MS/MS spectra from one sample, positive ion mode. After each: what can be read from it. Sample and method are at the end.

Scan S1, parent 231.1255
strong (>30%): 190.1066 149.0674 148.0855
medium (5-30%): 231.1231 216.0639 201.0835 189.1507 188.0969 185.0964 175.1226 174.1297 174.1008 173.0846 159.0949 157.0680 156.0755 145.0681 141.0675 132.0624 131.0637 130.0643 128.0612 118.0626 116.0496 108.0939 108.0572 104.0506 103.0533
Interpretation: Best ion formula, uncertain: C12H15N4O+. This spectrum alone may not be enough to confirm it. Some main peaks are unassigned, so the spectrum may be mixed. tR 11.8 min.

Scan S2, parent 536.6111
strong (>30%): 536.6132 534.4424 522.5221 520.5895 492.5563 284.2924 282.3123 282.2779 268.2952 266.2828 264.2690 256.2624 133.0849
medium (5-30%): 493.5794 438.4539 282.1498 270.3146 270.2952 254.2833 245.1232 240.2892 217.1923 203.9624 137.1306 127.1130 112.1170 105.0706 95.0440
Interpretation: Best ion formula, uncertain: C37H78N+. A better scan would help confirm this. Some main peaks are unassigned, so the spectrum may be mixed. tR 10.2 min.

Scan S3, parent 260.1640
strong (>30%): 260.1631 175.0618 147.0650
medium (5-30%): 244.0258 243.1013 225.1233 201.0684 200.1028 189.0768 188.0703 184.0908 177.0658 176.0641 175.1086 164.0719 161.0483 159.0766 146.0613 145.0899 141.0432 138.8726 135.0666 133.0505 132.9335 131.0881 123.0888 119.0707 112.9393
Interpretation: [M+H]+ of C16H21NO2; best candidate, uncertain: 2-heptyl-3-hydroxy-4(1H)-Quinolone, CCCCCCCc1nc2ccccc2c(O)c1O. tR 9.9 min.

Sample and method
MS platform: maXis
Sample metadata: run type: blank
Data set: WinCF pH Experiments
